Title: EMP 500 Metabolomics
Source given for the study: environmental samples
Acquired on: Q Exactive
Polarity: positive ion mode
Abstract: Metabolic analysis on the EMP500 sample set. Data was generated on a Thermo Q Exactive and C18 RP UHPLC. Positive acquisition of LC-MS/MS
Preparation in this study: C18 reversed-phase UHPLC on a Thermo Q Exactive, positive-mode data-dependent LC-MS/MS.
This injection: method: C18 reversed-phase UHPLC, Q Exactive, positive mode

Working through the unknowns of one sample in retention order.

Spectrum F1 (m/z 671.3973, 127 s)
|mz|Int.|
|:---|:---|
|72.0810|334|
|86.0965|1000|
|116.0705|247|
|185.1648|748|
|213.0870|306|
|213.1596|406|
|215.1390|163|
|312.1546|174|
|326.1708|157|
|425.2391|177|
Best ion formula, uncertain: C31H55N6O10+. Estimated probability 0.68.
Peaks: 326.1708 C15H24N3O5+; 312.1546 C14H22N3O5+; 215.1390 C10H19N2O3+; 213.1596 C11H21N2O2+; 213.0870 C9H13N2O4+; 185.1648 C10H21N2O+; 116.0705 C5H10NO2+; 86.0965 C5H12N+; 72.0810 C4H10N+
Chance of each structure for C31H54N6O10 [M+H]+: CC(C)CC(N)C(=O)NC(C(=O)NC(CCC(=O)O)C(=O)NC(C(=O)NC(CC(C)C)C(=O)N1CCCC1C(=O)O)C(C)C)C(C)O (in silico) (13%); not listed (87%)

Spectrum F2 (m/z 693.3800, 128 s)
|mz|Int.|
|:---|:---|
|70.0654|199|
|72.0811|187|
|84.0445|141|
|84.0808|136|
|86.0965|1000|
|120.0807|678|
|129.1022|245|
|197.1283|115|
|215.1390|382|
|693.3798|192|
Formula candidates: C32H57N2O14+ 0.15. Fragments with one fitting formula: 129.1022 C6H13N2O+, 120.0807 C8H10N+, 86.0965 C5H12N+, 84.0808 C5H10N+, 84.0445 C4H6NO+, 72.0811 C4H10N+, 70.0654 C4H8N+. Commonly read as 120.0807 (phenylalanine immonium), 86.0965 (leucine or isoleucine immonium), 70.0654 (proline immonium), though other structures fit.

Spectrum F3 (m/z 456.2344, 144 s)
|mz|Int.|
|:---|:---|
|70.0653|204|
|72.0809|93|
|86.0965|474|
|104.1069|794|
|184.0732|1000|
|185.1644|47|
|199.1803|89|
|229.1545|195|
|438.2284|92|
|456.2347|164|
A weak lead: LPC 11:1;O2, C19H38NO9P, [M+H]+. Estimated probability 0.72.
Peaks: 456.2347 C19H39NO9P+ (precursor); 184.0732 C5H15NO4P+; 104.1069 C5H14NO+; 86.0965 C5H12N+; 72.0809 C4H10N+; 70.0653 C4H8N+

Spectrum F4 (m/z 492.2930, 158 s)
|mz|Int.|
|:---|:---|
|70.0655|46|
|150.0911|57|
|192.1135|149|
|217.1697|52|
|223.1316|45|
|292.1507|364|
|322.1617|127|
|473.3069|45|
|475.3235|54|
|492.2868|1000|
Fragments with one fitting formula: 70.0655 C4H8N+.

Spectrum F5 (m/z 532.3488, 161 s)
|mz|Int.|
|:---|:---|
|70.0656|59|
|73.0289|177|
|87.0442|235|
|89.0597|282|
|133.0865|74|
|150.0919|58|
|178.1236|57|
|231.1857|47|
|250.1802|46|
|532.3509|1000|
Best ion formula, uncertain: C28H46N5O5+. This ion alone may not settle the call. Estimated probability 0.64.
Peaks: 532.3509 C28H46N5O5+ (precursor); 250.1802 C15H24NO2+; 231.1857 C15H23N2+; 178.1236 C11H16NO+; 150.0919 C9H12NO+; 87.0442 C4H7O2+; 73.0289 C3H5O2+; 70.0656 C4H8N+

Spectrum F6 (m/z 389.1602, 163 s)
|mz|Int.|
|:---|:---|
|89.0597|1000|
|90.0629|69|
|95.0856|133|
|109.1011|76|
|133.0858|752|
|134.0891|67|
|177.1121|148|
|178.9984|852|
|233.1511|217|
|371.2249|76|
Tentatively Medioresil, COc1cc(C2OCC3C(c4cc(OC)c(O)c(OC)c4)OCC23)ccc1O or a related isomer (C21H24O7, [M+H]+). A better scan would help confirm this. Estimated probability 0.63.
Peaks: 177.1121 C8H17O4+; 133.0858 C6H13O3+; 109.1011 C8H13+; 95.0856 C7H11+; 89.0597 C4H9O2+
Chance of each structure for C21H24O7 [M+H]+: Medioresil, COc1cc(C2OCC3C(c4cc(OC)c(O)c(OC)c4)OCC23)ccc1O (25%); not listed (75%)

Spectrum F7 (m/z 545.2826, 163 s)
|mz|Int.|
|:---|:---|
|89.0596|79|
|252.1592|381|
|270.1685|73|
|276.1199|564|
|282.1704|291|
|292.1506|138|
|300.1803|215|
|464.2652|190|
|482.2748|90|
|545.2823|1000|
Best ion formula, uncertain: C27H42N2NaO8+. This ion alone may not settle the call. Estimated probability 0.76.
Peaks: 545.2823 C27H42N2NaO8+ (precursor); 464.2652 C25H38NO7+ loss of C2H4NNaO; 300.1803 C15H26NO5+; 292.1506 C14H23NNaO4+; 282.1704 C15H24NO4+; 276.1199 C13H19NNaO4+; 270.1685 C12H25NNaO4+; 252.1592 C14H22NO3+

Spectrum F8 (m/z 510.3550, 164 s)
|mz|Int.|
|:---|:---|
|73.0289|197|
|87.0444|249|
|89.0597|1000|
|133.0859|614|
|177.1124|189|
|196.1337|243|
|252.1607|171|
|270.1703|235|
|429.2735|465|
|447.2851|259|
Fragments with one fitting formula: 133.0859 C6H13O3+, 89.0597 C4H9O2+, 87.0444 C4H7O2+, 73.0289 C3H5O2+. Commonly read as 133.0859 (polyethylene glycol unit), 89.0597 (polyethylene glycol unit), though other structures fit.
